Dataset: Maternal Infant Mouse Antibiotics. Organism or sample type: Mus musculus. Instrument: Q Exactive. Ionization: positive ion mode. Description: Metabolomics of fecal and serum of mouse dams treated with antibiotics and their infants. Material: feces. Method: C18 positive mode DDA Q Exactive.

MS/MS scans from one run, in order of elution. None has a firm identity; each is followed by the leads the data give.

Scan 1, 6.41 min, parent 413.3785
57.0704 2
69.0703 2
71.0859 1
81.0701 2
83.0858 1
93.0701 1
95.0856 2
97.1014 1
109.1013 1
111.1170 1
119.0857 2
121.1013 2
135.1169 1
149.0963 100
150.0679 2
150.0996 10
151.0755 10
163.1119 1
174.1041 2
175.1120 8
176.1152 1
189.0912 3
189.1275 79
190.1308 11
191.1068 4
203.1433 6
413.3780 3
[M+H-H2O]+ of C29H50O2; a weak lead is alpha-Tocopherol, Cc1c(C)c2c(c(C)c1O)CCC(C)(CCCC(C)CCCC(C)CCCC(C)C)O2 or something close to it. Confidence 0.61.
Peaks: 413.3780 C29H49O+ precursor | 203.1433 C14H19O+ | 189.1275 C13H17O+ | 175.1120 C12H15O+ | 149.0963 C10H13O+
Candidates, with the chance of each: alpha-Tocopherol, Cc1c(C)c2c(c(C)c1O)CCC(C)(CCCC(C)CCCC(C)CCCC(C)C)O2 as [M+H-H2O]+, p=61% | 2,5,7,8-tetramethyl-2-(4,8,12-trimethyltridecyl)chromene, Cc1cc(C)c2c(c1C)OC(C)(CCCC(C)CCCC(C)CCCC(C)C)C=C2 as [M+H]+ (in silico), p=4% | 2-hexadecyl-2,5,7,8-tetramethyl-3,4-dihydrochromen-6-ol, CCCCCCCCCCCCCCCCC1(C)CCc2c(C)c(O)c(C)c(C)c2O1 as [M+H-H2O]+, p=3% | Cc1cc(C)c2c(c1C)OC(C)(CCCC(C)CCCC(C)CCCC(C)C)C(O)C2 as [M+H-H2O]+, p=3% | Cc1c(C)c2c(c(C)c1O)CC(C)(CCCC(C)CCCC(C)CCCC(C)C)OC2 as [M+H-H2O]+, p=3% | not listed, p=26%

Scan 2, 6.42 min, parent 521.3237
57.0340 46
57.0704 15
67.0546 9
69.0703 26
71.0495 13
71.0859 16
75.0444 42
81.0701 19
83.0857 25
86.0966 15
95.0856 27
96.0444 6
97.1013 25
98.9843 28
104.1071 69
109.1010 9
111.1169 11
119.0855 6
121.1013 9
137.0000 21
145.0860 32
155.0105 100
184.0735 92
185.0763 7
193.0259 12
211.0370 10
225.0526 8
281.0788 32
Small ions: 145.0860 C7H13O3+, 119.0855 C9H11+, 111.1169 C8H15+, 109.1010 C8H13+, 104.1071 C5H14NO+, 97.1013 C7H13+, 96.0444 C5H6NO+, 95.0856 C7H11+, 86.0966 C5H12N+, 83.0857 C6H11+, 81.0701 C6H9+, 75.0444 C3H7O2+, 71.0859 C5H11+, 71.0495 C4H7O+, 69.0703 C5H9+, 67.0546 C5H7+, 57.0704 C4H9+, 57.0340 C3H5O+. Often a marker: 104.1071 (choline); isomers are possible.

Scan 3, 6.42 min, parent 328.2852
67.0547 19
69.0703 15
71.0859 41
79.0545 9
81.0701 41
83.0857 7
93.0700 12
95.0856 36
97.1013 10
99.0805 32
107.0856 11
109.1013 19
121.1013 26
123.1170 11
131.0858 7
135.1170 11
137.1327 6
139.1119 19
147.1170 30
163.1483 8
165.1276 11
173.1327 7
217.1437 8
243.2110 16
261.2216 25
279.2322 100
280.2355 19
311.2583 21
Likely formula C19H34O3 ([M+NH4]+, ion C19H38NO3+). Confidence 0.90.
Peaks: 311.2583 C19H35O3+ | 279.2322 C18H31O2+ | 261.2216 C18H29O+ | 243.2110 C18H27+ | 173.1327 C13H17+ | 165.1276 C11H17O+ | 163.1483 C12H19+ | 147.1170 C11H15+ | 139.1119 C9H15O+ | 137.1327 C10H17+ | 131.0858 C10H11+ | 123.1170 C9H15+ | 109.1013 C8H13+ | 107.0856 C8H11+ | 99.0805 C6H11O+ | 97.1013 C7H13+ | 95.0856 C7H11+ | 93.0700 C7H9+ | 83.0857 C6H11+ | 81.0701 C6H9+ | 79.0545 C6H7+ | 71.0859 C5H11+ | 69.0703 C5H9+ | 67.0547 C5H7+

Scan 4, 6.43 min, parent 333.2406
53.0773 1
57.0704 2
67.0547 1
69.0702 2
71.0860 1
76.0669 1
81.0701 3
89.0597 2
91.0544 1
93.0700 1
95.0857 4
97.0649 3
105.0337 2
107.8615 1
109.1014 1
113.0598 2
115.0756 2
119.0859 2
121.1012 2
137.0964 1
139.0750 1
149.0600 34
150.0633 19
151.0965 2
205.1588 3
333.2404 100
Composition C19H34NaO3+; not identified further. Another ion of the same compound would help confirm this.

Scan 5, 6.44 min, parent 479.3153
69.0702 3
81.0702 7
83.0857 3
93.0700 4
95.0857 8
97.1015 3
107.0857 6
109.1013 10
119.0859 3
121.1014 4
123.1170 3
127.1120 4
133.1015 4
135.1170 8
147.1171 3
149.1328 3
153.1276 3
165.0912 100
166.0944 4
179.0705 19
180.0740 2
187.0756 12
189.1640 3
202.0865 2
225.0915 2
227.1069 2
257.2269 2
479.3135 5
Likely formula C29H44O4 ([M+Na]+, ion C29H44NaO4+). Another ion of the same compound would help confirm this. Confidence 0.75.
Peaks: 479.3135 C29H44NaO4+ precursor | 187.0756 C12H11O2+ | 179.0705 C10H11O3+ | 165.0912 C10H13O2+ | 127.1120 C8H15O+ | 109.1013 C8H13+ | 107.0857 C8H11+ | 95.0857 C7H11+ | 93.0700 C7H9+ | 81.0702 C6H9+

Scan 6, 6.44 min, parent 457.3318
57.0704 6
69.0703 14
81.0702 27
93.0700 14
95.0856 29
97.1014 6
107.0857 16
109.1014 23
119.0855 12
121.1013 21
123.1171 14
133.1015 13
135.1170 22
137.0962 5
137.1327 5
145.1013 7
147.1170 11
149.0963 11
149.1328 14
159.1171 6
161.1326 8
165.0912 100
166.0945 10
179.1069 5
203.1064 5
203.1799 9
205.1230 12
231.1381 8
Composition C29H45O4+; not identified further. A better scan would help confirm this. Confidence 0.98.
Peaks: 231.1381 C15H19O2+ | 205.1230 C13H17O2+ | 203.1799 C15H23+ | 203.1064 C13H15O2+ | 179.1069 C11H15O2+ | 165.0912 C10H13O2+ | 161.1326 C12H17+ | 159.1171 C12H15+ | 149.1328 C11H17+ | 149.0963 C10H13O+ | 147.1170 C11H15+ | 145.1013 C11H13+ | 137.1327 C10H17+ | 137.0962 C9H13O+ | 123.1171 C9H15+ | 119.0855 C9H11+ | 109.1014 C8H13+ | 107.0857 C8H11+ | 97.1014 C7H13+ | 95.0856 C7H11+ | 93.0700 C7H9+ | 81.0702 C6H9+ | 69.0703 C5H9+ | 57.0704 C4H9+

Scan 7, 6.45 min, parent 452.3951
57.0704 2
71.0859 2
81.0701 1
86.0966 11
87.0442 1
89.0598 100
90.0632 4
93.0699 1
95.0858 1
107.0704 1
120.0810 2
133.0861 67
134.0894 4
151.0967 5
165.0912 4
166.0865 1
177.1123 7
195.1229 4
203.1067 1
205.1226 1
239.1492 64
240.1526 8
Likely CCCCCCCCCCCCCCOCCOCCOCCOCCOCCO or a close isomer (C24H50O6, [M+NH4]+). Class: Organooxygen compounds. Confidence 0.74.
Peaks: 239.1492 C10H23O6+ | 195.1229 C8H19O5+ | 151.0967 C6H15O4+
Candidates for C24H50O6 [M+NH4]+, with the chance of each: CCCCCCCCCCCCCCOCCOCCOCCOCCOCCO, p=74% | not listed, p=26%

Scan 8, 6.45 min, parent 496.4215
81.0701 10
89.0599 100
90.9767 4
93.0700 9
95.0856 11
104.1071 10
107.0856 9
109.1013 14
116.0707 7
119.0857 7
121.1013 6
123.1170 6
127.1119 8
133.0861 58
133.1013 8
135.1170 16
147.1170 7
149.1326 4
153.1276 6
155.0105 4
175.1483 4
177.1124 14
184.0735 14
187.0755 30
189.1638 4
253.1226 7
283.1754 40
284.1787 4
Likely formula C26H54O7 ([M+NH4]+, ion C26H58NO7+). A better scan would help confirm this. Confidence 0.85.
Peaks: 283.1754 C12H27O7+ | 189.1638 C14H21+ | 153.1276 C10H17O+ | 147.1170 C11H15+ | 127.1119 C8H15O+ | 123.1170 C9H15+ | 119.0857 C9H11+ | 109.1013 C8H13+ | 107.0856 C8H11+ | 95.0856 C7H11+ | 93.0700 C7H9+ | 81.0701 C6H9+
Candidates for C26H54O7 [M+NH4]+, with the chance of each: 3,6,9,12,15,18-Hexaoxadotriacontan-1-ol, CCCCCCCCCCCCCCOCCOCCOCCOCCOCCOCCO, p=28% | CCCCCCCCCCCCC(C)OCCOCCOCCOCCOCCOCCO (in silico), p=5% | not listed, p=67%

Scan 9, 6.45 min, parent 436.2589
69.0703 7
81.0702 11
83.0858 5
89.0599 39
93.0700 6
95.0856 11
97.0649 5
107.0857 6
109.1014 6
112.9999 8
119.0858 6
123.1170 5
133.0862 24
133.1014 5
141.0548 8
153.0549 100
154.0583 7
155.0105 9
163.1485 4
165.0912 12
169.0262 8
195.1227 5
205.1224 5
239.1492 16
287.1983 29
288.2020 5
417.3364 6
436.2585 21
Small ions: 165.0912 C10H13O2+, 153.0549 C8H9O3+, 141.0548 C7H9O3+, 123.1170 C9H15+, 119.0858 C9H11+, 109.1014 C8H13+, 107.0857 C8H11+, 97.0649 C6H9O+, 95.0856 C7H11+, 93.0700 C7H9+, 89.0599 C4H9O2+, 81.0702 C6H9+, 69.0703 C5H9+. Often a marker: 89.0599 (polyethylene glycol unit); isomers are possible.

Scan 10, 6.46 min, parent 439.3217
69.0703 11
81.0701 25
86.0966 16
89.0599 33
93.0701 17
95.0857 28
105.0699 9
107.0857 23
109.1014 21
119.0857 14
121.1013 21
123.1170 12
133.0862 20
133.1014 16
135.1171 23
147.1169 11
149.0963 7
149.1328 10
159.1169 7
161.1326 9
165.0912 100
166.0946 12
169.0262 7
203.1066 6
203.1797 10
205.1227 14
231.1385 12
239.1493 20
Small ions: 165.0912 C10H13O2+, 161.1326 C12H17+, 159.1169 C12H15+, 149.1328 C11H17+, 149.0963 C10H13O+, 147.1169 C11H15+, 123.1170 C9H15+, 119.0857 C9H11+, 109.1014 C8H13+, 107.0857 C8H11+, 105.0699 C8H9+, 95.0857 C7H11+, 93.0701 C7H9+, 89.0599 C4H9O2+, 86.0966 C5H12N+, 81.0701 C6H9+, 69.0703 C5H9+. Often a marker: 89.0599 (polyethylene glycol unit), 86.0966 (leucine or isoleucine immonium); isomers are possible.

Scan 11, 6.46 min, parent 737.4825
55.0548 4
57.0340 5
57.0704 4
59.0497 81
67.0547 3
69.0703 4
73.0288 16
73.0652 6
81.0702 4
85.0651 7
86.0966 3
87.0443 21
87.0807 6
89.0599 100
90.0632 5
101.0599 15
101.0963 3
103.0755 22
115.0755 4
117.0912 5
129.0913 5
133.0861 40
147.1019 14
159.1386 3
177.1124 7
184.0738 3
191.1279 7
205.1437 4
Likely formula C40H66N4O7 ([M+Na]+, ion C40H66N4NaO7+). Another ion of the same compound would help confirm this. Confidence 0.87.
Peaks: 147.1019 C7H15O3+ | 129.0913 C7H13O2+ | 117.0912 C6H13O2+ | 115.0755 C6H11O2+ | 103.0755 C5H11O2+ | 101.0599 C5H9O2+ | 87.0807 C5H11O+ | 87.0443 C4H7O2+ | 85.0651 C5H9O+ | 73.0652 C4H9O+ | 73.0288 C3H5O2+ | 59.0497 C3H7O+ | 57.0340 C3H5O+

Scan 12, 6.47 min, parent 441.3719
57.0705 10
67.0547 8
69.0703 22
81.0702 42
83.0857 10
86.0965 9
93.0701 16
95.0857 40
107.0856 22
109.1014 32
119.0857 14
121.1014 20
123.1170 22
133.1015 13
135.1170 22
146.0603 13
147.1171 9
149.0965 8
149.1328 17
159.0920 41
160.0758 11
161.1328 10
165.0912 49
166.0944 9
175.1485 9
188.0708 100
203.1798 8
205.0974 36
Composition C30H49O2+; not identified further. Class: Prenol lipids. Confidence 0.99.
Peaks: 203.1798 C15H23+ | 175.1485 C13H19+ | 165.0912 C10H13O2+ | 161.1328 C12H17+ | 149.1328 C11H17+ | 149.0965 C10H13O+ | 147.1171 C11H15+ | 123.1170 C9H15+ | 119.0857 C9H11+ | 109.1014 C8H13+ | 107.0856 C8H11+ | 95.0857 C7H11+ | 93.0701 C7H9+ | 83.0857 C6H11+ | 81.0702 C6H9+ | 69.0703 C5H9+ | 67.0547 C5H7+ | 57.0705 C4H9+

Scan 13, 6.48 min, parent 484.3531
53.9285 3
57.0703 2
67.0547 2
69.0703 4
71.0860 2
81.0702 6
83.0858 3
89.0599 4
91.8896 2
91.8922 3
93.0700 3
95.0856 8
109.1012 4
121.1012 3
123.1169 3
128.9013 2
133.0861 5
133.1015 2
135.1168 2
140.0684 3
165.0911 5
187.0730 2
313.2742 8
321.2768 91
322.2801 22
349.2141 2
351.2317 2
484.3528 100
Small ions: 95.0856 C7H11+, 81.0702 C6H9+.

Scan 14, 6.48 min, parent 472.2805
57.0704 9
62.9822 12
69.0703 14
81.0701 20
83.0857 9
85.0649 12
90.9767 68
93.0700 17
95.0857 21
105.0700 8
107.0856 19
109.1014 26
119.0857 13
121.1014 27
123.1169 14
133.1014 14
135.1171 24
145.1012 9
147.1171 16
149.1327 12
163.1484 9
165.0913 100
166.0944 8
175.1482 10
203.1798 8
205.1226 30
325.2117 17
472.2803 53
Small ions: 165.0913 C10H13O2+, 163.1484 C12H19+, 149.1327 C11H17+, 147.1171 C11H15+, 145.1012 C11H13+, 123.1169 C9H15+, 119.0857 C9H11+, 109.1014 C8H13+, 107.0856 C8H11+, 105.0700 C8H9+, 95.0857 C7H11+, 93.0700 C7H9+, 85.0649 C5H9O+, 83.0857 C6H11+, 81.0701 C6H9+, 69.0703 C5H9+, 57.0704 C4H9+.

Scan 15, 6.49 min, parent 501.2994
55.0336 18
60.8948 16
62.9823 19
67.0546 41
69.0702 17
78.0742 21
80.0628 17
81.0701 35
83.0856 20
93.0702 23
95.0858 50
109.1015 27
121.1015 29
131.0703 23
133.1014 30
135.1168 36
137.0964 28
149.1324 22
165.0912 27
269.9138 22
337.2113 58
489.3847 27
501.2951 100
Ion formula probably C31H42NaO4+. Another ion of the same compound would help confirm this. Confidence 0.73.
Peaks: 501.2951 C31H42NaO4+ precursor | 165.0912 C10H13O2+ | 149.1324 C11H17+ | 137.0964 C9H13O+ | 131.0703 C6H11O3+ | 109.1015 C8H13+ | 95.0858 C7H11+ | 93.0702 C7H9+ | 83.0856 C6H11+ | 81.0701 C6H9+ | 69.0702 C5H9+ | 67.0546 C5H7+

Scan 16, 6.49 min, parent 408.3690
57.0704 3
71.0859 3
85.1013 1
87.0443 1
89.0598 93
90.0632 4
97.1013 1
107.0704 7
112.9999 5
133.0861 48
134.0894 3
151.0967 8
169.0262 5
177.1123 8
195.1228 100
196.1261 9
[M+NH4]+ of C22H46O5; a weak lead is 2-[2-[2-(2-tetradecoxyethoxy)ethoxy]ethoxy]ethanol, CCCCCCCCCCCCCCOCCOCCOCCOCCO or something close to it. Confidence 0.64.
Peaks: 195.1228 C8H19O5+ | 151.0967 C6H15O4+ | 107.0704 C4H11O3+
Candidates for C22H46O5 [M+NH4]+, with the chance of each: 2-[2-[2-(2-tetradecoxyethoxy)ethoxy]ethoxy]ethanol, CCCCCCCCCCCCCCOCCOCCOCCOCCO, p=64% | not listed, p=36%

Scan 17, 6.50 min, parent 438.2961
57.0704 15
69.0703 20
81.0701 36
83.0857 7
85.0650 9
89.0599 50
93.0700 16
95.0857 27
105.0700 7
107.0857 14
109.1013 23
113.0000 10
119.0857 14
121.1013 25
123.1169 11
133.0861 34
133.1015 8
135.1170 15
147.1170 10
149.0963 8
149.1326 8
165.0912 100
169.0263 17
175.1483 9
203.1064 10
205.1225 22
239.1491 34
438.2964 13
Small ions: 165.0912 C10H13O2+, 149.1326 C11H17+, 149.0963 C10H13O+, 147.1170 C11H15+, 123.1169 C9H15+, 119.0857 C9H11+, 109.1013 C8H13+, 107.0857 C8H11+, 105.0700 C8H9+, 95.0857 C7H11+, 93.0700 C7H9+, 89.0599 C4H9O2+, 85.0650 C5H9O+, 83.0857 C6H11+, 81.0701 C6H9+, 69.0703 C5H9+, 57.0704 C4H9+. Often a marker: 89.0599 (polyethylene glycol unit); isomers are possible.

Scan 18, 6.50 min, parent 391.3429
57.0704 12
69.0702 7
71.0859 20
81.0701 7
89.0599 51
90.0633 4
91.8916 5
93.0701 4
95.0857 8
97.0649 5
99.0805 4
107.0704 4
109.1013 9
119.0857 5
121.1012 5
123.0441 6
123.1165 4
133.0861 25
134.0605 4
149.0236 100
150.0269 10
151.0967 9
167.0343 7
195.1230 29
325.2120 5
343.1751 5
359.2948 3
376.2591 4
Composition C22H47O5+; not identified further. Confidence 0.98.
Peaks: 195.1230 C8H19O5+ | 151.0967 C6H15O4+ | 119.0857 C9H11+ | 109.1013 C8H13+ | 107.0704 C4H11O3+ | 97.0649 C6H9O+ | 95.0857 C7H11+ | 81.0701 C6H9+ | 71.0859 C5H11+ | 69.0702 C5H9+ | 57.0704 C4H9+

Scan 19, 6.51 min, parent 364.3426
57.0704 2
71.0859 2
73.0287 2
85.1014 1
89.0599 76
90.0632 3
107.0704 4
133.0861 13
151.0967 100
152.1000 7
[M+NH4]+ of C20H42O4; a weak lead is 2-[2-(2-tetradecoxyethoxy)ethoxy]ethanol, CCCCCCCCCCCCCCOCCOCCOCCO or something close to it. Confidence 0.59.
Peaks: 151.0967 C6H15O4+
Candidates for C20H42O4 [M+NH4]+, with the chance of each: 2-[2-(2-tetradecoxyethoxy)ethoxy]ethanol, CCCCCCCCCCCCCCOCCOCCOCCO, p=59% | not listed, p=41%
